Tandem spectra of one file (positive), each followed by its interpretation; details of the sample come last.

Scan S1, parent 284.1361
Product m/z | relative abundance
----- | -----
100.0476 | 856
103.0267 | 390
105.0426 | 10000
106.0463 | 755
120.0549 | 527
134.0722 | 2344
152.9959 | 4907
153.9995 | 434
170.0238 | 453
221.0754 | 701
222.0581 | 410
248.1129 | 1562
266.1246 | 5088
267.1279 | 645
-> Losses from the precursor: H2O to 266.1246. Small ions: 120.0549 C6H6N3+. Observed at 0.6 min.

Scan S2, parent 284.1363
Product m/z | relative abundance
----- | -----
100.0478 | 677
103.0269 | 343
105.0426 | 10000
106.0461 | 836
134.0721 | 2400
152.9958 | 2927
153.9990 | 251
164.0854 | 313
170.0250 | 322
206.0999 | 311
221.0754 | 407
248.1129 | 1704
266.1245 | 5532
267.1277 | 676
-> Losses from the precursor: H2O to 266.1245. Observed at 0.6 min.

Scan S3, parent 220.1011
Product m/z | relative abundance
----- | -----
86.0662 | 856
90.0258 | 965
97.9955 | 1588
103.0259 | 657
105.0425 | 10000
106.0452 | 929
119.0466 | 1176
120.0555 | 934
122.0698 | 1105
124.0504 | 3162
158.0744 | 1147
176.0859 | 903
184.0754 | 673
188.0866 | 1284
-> No annotation. Observed at 0.6 min.

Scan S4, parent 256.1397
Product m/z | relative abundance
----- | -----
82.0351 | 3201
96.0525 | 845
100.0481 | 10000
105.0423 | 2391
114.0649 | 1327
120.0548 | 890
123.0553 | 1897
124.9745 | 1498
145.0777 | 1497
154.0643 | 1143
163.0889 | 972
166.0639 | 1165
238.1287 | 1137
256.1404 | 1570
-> Losses from the precursor: H2O to 238.1287. Small ions: 120.0548 C6H6N3+. Observed at 0.6 min.

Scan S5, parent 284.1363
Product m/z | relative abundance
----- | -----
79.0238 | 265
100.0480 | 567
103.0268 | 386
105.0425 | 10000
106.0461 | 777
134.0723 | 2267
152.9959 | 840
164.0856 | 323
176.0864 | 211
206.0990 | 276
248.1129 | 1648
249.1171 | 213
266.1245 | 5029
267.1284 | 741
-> Losses from the precursor: H2O to 266.1245. Observed at 0.6 min.

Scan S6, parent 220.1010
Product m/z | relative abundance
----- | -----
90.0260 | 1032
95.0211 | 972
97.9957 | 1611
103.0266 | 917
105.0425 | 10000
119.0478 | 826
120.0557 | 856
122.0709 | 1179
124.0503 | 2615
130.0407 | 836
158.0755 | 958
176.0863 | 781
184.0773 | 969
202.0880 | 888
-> Ranked ion formulas (unconfirmed): C9H18NO3S+ (score 0.10, explains 36%). Observed at 0.6 min.

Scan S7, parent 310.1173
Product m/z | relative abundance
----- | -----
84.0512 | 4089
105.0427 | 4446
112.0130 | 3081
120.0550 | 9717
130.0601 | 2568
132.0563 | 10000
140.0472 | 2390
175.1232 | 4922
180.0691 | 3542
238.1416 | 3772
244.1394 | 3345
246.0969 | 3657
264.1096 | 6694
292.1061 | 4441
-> Ranked ion formulas (unconfirmed): C10H21N3O6P+ (score 0.19, explains 73%). Losses from the precursor: H2O to 292.1061. Small ions: 120.0550 C6H6N3+. Observed at 0.6 min.

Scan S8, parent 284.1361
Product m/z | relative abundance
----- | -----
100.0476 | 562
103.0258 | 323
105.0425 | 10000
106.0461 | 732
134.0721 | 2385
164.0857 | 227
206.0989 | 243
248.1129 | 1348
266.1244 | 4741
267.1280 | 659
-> Ranked ion formulas (unconfirmed): C10H22NO8+ (score 0.25, explains 56%). Losses from the precursor: H2O to 266.1244. Observed at 0.7 min.

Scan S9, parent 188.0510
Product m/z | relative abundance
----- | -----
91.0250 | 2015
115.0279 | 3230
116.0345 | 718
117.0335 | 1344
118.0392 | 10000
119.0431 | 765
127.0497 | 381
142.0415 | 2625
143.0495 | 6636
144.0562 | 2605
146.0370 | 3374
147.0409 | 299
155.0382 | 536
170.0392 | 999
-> No annotation. Observed at 0.8 min.

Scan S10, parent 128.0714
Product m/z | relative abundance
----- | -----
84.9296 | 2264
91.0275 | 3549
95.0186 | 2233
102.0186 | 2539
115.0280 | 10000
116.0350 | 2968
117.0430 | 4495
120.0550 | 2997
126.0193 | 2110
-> Not annotated. Observed at 0.8 min.

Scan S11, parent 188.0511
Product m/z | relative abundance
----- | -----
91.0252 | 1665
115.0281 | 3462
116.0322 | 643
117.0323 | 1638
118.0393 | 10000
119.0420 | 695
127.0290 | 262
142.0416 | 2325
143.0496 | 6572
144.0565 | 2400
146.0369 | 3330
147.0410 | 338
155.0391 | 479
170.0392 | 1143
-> Losses from the precursor: H2O to 170.0392. Observed at 0.8 min.

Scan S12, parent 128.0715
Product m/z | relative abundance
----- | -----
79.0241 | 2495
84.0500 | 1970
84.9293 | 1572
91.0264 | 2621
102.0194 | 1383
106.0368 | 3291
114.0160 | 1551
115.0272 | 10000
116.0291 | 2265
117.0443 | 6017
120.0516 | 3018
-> No annotation. Observed at 0.8 min.

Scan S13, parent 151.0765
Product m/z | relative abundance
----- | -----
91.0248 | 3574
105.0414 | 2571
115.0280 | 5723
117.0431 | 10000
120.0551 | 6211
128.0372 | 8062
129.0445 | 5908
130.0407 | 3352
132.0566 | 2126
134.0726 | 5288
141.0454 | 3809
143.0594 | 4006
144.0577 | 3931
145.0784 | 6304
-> No annotation. Observed at 0.8 min.

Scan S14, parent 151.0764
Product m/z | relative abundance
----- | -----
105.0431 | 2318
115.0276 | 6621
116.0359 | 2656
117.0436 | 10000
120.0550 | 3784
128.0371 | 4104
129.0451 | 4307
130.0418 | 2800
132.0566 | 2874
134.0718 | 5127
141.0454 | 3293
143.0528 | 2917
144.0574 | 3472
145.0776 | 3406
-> No annotation. Observed at 0.9 min.

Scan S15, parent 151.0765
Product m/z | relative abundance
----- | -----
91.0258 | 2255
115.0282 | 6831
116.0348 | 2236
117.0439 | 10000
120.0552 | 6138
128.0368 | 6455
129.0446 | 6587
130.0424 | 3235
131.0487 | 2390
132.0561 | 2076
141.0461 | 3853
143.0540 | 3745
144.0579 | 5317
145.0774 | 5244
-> No annotation. Observed at 1.0 min.

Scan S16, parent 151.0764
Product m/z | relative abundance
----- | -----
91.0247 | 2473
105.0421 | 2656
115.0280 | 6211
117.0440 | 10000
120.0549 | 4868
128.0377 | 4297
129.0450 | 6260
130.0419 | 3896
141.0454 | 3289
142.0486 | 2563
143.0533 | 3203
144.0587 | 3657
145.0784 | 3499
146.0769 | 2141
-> Unassigned. Observed at 1.0 min.

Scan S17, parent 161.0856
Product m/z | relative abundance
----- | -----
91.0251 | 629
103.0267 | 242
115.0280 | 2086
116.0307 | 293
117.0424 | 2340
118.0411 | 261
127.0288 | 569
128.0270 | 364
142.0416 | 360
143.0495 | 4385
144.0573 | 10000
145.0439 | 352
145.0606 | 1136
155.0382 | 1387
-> Probably not a sample metabolite as such: calcium adduct ion, CaC6H17O2+. (p = 0.61). Observed at 1.0 min.

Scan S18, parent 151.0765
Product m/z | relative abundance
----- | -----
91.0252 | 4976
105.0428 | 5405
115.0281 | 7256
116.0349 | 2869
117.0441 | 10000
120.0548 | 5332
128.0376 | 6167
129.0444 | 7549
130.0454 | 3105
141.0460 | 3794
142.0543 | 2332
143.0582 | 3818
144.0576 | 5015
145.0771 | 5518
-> No confident match or formula. Observed at 1.0 min.

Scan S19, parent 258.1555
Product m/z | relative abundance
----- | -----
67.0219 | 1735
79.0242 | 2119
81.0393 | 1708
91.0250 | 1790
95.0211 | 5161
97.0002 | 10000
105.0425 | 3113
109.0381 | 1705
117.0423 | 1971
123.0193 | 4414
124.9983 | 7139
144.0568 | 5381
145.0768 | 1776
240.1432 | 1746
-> Losses from the precursor: H2O to 240.1432. Observed at 1.1 min.

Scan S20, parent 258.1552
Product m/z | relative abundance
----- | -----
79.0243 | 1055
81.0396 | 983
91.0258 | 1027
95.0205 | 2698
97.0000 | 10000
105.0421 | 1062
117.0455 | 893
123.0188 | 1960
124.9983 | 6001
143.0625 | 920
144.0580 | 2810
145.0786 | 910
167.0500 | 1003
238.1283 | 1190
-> Unassigned. Observed at 1.1 min.

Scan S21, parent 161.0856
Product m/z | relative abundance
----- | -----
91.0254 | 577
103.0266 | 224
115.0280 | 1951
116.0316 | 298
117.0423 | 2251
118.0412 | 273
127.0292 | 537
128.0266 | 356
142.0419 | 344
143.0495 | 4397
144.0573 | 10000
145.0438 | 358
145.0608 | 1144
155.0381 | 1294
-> Probably not a sample metabolite as such: calcium adduct ion, CaC6H17O2+. (p = 0.61). Observed at 1.1 min.

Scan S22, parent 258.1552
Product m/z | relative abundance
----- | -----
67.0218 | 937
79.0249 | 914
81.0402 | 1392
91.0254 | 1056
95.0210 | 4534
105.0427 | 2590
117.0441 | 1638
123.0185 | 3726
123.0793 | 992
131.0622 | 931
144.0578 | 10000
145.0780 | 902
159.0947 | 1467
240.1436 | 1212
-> Losses from the precursor: H2O to 240.1436. Observed at 1.2 min.

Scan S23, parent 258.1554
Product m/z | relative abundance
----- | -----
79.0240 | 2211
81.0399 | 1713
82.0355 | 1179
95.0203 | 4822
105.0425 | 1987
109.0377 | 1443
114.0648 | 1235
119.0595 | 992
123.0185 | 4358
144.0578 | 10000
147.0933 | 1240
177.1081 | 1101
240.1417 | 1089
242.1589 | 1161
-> Small ions: 119.0595 C7H7N2+. Observed at 1.2 min.

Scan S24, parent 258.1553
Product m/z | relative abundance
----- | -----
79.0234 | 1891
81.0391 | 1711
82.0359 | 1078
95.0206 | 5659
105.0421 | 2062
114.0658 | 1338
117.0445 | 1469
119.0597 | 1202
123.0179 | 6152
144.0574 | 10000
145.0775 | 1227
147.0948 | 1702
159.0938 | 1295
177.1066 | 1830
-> Small ions: 119.0597 C7H7N2+, 114.0658 C4H8N3O+. Observed at 1.2 min.

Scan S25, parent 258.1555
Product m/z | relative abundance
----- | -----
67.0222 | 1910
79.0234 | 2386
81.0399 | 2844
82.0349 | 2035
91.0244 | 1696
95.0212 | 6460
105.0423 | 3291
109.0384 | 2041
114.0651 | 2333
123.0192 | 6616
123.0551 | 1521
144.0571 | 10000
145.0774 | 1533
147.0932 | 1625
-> No confident match or formula. Observed at 1.3 min.

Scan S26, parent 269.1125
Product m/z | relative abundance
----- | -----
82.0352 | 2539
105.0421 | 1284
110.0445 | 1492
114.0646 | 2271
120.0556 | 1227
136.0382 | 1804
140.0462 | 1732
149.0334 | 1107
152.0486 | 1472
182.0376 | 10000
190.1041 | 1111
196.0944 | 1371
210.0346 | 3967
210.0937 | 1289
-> Small ions: 120.0556 C6H6N3+. Observed at 1.4 min.

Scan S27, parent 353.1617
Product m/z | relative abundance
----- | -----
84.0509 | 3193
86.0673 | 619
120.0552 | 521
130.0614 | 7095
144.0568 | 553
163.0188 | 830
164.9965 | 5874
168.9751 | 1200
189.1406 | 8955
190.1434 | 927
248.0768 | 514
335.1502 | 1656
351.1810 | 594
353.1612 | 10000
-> Losses from the precursor: H2O to 335.1502. Small ions: 120.0552 C6H6N3+. Observed at 1.4 min.

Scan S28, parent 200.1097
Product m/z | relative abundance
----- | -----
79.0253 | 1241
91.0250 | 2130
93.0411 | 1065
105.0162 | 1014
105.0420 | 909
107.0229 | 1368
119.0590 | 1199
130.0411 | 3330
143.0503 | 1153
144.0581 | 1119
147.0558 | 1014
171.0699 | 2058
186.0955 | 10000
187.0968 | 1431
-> Unassigned. Observed at 1.5 min.

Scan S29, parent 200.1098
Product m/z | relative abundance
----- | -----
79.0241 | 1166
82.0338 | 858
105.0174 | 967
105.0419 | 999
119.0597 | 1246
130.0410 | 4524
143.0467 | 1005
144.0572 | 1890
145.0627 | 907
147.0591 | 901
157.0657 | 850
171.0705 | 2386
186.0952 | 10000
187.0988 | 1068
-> Unassigned. Observed at 1.6 min.

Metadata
Sample origin: Chalciporus piperatus
Instrument: impact HD
Study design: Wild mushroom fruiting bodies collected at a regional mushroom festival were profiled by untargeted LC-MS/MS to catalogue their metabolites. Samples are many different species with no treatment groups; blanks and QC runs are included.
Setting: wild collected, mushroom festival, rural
Material: mushroom fruiting body tissue
Extract: methanol
Title: Mount Pisgah Mushrooms 2019 Samples
Keywords: Mushrooms, Mount Pisgah
MassIVE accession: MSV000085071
